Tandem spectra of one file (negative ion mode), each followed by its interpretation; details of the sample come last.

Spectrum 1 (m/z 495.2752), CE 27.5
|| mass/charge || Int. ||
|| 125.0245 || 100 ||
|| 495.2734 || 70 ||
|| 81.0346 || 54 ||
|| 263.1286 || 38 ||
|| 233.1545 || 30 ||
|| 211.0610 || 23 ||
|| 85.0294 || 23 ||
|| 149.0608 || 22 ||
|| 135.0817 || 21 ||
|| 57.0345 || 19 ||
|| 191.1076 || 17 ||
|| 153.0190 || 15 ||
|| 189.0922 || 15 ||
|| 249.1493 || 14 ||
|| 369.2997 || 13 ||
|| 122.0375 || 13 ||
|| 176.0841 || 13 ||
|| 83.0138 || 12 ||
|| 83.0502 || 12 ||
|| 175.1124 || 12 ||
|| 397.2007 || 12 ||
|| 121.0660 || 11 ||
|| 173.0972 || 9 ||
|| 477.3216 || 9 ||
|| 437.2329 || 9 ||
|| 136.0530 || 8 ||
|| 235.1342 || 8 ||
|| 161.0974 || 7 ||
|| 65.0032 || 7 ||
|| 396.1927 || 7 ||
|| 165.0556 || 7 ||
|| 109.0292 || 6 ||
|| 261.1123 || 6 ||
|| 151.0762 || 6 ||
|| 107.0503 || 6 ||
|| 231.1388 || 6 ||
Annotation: Low-mass fragments fit 173.0972 C12H13O-, 135.0817 C9H11O-, 125.0245 C6H5O3-, 121.0660 C8H9O-, 107.0503 C7H7O-, 85.0294 C4H5O2-, 83.0502 C5H7O-, 83.0138 C4H3O2-, 81.0346 C5H5O-, 57.0345 C3H5O-. No confident formula. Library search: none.

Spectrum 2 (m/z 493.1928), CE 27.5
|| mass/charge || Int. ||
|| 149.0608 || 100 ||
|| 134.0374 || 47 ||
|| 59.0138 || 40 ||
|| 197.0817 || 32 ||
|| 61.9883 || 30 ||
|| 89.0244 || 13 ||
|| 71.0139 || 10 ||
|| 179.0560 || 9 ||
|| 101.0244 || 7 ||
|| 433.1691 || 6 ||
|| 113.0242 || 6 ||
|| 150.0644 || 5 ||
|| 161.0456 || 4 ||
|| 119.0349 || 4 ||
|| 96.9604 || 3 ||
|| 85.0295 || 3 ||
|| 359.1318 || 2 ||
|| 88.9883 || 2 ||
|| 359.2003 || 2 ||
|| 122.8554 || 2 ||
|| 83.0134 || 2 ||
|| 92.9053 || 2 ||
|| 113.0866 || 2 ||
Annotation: Ion formula probably C21H33O13-.
Assigned peaks: 197.0817: C10H13O4- | 179.0560: C6H11O6- | 161.0456: C6H9O5- | 149.0608: C9H9O2- | 134.0374: C8H6O2-• | 119.0349: C4H7O4- | 113.0242: C5H5O3- | 101.0244: C4H5O3- | 89.0244: C3H5O3- | 71.0139: C3H3O2- | 59.0138: C2H3O2-

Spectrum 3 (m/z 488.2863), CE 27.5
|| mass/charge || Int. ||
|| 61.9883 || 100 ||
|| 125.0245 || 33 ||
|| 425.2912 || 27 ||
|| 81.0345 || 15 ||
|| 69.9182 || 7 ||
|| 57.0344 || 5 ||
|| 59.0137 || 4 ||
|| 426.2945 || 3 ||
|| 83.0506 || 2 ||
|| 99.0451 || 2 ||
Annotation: Ion formula probably C24H42NO9-.
Assigned peaks: 125.0245: C6H5O3- | 81.0345: C5H5O- | 57.0344: C3H5O-

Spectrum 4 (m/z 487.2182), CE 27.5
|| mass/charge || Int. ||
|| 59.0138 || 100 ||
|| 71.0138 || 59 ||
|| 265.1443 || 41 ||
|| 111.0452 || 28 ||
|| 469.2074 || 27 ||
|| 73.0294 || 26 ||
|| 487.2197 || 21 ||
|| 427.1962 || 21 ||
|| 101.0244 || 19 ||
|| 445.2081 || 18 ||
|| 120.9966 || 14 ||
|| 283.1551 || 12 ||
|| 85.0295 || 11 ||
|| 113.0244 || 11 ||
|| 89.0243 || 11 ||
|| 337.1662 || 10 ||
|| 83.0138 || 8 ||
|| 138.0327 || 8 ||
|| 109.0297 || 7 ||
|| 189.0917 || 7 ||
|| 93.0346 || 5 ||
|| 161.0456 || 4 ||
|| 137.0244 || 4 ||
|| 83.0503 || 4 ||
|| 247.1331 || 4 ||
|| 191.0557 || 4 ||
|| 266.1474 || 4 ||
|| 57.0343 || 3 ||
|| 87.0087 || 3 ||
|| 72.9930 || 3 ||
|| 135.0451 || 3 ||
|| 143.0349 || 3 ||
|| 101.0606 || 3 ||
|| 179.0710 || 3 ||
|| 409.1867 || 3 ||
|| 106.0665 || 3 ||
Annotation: Precursor loses C2H2O to 445.2081. Low-mass fragments fit 113.0244 C5H5O3-, 111.0452 C6H7O2-, 109.0297 C6H5O2-, 101.0244 C4H5O3-, 89.0243 C3H5O3-, 85.0295 C4H5O2-, 83.0138 C4H3O2-, 73.0294 C3H5O2-, 71.0138 C3H3O2-, 59.0138 C2H3O2-. No confident formula. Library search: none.

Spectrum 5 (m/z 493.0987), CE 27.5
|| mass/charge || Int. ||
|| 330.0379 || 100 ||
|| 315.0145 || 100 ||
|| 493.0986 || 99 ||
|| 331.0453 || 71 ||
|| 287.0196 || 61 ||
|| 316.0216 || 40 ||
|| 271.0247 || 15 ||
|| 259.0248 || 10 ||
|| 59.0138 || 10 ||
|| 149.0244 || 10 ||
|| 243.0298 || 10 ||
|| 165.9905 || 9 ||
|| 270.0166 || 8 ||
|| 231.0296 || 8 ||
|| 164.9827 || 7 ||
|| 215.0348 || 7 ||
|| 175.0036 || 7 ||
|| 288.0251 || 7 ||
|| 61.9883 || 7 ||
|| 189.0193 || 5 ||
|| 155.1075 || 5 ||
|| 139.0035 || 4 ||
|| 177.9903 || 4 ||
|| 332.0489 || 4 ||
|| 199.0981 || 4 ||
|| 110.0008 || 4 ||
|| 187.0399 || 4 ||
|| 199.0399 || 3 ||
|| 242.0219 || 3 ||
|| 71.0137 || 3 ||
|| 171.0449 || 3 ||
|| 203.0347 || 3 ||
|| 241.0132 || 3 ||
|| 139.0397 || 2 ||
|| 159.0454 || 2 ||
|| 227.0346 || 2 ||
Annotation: Ion formula C22H21O13-; adduct and structure open.

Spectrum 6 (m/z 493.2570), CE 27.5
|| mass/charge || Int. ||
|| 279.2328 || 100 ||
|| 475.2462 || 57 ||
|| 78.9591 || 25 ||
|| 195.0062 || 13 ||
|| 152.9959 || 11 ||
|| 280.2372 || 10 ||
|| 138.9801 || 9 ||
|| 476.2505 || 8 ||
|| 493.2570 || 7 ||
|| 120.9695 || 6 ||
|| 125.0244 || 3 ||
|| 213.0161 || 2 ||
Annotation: Likely formula C23H43O9P ([M-H]-, ion C23H42O9P-).

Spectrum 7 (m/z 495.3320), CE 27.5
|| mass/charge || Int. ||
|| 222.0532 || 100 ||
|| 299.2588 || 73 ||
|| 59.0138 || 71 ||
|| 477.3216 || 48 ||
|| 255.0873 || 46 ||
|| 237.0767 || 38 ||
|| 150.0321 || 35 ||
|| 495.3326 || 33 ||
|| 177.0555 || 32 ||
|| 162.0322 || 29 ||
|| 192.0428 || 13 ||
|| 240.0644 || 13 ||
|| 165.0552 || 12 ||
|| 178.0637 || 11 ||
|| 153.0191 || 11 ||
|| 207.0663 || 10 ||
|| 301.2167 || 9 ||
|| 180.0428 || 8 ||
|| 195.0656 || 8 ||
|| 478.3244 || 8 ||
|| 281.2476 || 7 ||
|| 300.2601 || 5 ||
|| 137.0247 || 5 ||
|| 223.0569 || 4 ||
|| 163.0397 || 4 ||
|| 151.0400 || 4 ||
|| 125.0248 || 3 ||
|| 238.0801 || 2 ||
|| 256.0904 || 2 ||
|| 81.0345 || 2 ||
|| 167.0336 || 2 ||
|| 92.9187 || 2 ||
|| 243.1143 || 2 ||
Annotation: Precursor loses H2O to 477.3216. Low-mass fragments fit 59.0138 C2H3O2-. No confident formula. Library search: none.

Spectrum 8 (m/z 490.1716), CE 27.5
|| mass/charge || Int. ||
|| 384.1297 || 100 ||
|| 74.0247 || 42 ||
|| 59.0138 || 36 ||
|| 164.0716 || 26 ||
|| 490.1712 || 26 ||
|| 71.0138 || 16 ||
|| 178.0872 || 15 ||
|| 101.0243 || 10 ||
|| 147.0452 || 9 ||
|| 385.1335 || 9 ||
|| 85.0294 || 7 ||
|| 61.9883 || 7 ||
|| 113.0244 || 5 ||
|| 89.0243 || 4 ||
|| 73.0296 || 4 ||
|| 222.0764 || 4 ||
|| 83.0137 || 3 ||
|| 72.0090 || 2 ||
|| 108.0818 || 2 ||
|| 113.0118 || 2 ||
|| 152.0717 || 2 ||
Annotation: Ion formula probably C24H28NO10-.
Assigned peaks: 490.1712: precursor | 178.0872: C10H12NO2- | 164.0716: C9H10NO2- | 147.0452: C9H7O2- | 113.0244: C5H5O3- | 101.0243: C4H5O3- | 89.0243: C3H5O3- | 85.0294: C4H5O2- | 74.0247: C2H4NO2- | 73.0296: C3H5O2- | 71.0138: C3H3O2- | 59.0138: C2H3O2-

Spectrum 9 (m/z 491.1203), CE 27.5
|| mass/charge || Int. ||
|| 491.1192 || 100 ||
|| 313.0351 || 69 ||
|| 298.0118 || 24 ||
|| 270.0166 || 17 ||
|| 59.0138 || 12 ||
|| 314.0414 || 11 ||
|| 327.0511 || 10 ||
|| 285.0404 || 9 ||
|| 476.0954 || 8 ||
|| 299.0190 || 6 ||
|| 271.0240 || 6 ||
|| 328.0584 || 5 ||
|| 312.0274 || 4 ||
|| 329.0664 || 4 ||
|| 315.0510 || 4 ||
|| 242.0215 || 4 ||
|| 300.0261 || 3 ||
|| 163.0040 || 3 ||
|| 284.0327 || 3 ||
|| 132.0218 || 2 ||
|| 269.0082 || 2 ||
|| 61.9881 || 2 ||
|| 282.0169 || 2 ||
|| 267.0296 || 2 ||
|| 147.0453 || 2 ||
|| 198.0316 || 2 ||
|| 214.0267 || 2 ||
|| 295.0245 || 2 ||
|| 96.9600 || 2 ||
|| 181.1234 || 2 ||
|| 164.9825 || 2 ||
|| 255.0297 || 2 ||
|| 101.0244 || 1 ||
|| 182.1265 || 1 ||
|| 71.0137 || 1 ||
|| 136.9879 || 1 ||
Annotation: Ion formula C23H23O12-; adduct and structure open.

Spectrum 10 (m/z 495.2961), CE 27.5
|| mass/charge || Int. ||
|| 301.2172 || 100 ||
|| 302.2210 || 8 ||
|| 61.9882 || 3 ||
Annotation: Ion formula probably C27H43O8-.

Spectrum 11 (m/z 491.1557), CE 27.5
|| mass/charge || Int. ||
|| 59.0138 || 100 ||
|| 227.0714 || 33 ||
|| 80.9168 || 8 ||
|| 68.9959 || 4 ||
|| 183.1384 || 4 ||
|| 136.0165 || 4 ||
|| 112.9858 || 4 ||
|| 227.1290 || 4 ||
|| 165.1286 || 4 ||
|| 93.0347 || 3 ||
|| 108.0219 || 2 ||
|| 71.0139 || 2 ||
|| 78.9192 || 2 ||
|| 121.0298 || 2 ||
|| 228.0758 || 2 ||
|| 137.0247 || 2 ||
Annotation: Ion formula probably C24H27O11-.
Assigned peaks: 227.0714: C14H11O3- | 59.0138: C2H3O2-

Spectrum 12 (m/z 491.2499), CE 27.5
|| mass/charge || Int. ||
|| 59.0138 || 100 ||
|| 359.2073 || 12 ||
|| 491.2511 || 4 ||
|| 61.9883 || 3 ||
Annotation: Ion formula probably C23H39O11-.
Assigned peaks: 491.2511: precursor | 59.0138: C2H3O2-

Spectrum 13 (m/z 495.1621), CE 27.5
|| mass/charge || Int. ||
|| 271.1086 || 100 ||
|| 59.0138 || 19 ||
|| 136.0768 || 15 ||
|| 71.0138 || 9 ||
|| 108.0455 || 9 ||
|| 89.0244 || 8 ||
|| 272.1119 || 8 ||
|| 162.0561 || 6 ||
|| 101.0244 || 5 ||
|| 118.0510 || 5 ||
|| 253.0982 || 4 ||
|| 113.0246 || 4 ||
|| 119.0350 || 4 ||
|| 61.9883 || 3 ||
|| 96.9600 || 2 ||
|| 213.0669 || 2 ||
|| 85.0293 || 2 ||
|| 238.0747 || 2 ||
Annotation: Likely formula C22H28N2O11 ([M-H]-, ion C22H27N2O11-).

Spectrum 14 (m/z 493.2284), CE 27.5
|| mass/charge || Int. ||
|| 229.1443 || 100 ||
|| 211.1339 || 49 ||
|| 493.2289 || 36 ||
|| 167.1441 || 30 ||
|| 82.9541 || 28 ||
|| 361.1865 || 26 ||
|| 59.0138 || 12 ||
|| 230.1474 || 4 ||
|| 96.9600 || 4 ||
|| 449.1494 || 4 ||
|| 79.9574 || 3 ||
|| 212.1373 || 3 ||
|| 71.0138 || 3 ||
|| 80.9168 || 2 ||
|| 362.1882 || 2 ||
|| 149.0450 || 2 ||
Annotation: Precursor loses C5H8O4 to 361.1865. Low-mass fragments fit 59.0138 C2H3O2-. No confident formula. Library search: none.

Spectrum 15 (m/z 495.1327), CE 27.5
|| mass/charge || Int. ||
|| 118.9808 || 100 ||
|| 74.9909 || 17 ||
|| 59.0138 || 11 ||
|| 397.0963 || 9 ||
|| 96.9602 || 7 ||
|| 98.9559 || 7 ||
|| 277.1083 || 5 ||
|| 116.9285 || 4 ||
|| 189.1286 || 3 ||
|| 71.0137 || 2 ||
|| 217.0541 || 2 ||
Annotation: Low-mass fragments fit 59.0138 C2H3O2-. Tentative formulas, best first: C23H27O10S- (84% of fragment height). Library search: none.

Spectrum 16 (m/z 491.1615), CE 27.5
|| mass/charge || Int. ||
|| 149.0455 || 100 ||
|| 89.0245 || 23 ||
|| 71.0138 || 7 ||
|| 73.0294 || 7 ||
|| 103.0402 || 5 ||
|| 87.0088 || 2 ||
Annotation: Low-mass fragments fit 89.0245 C3H5O3-, 73.0294 C3H5O2-, 71.0138 C3H3O2-. Often a marker: 89.0245 (lactate); isomers are possible. Tentative formulas, best first: C30H23N2O5- (95% of fragment height). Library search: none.

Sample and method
Species named by the depositors: Helianthus annuus
Instrument: Q Exactive
Dataset: Reference metabolome of Helianthus annuus, several tissues, redundant spectra removed
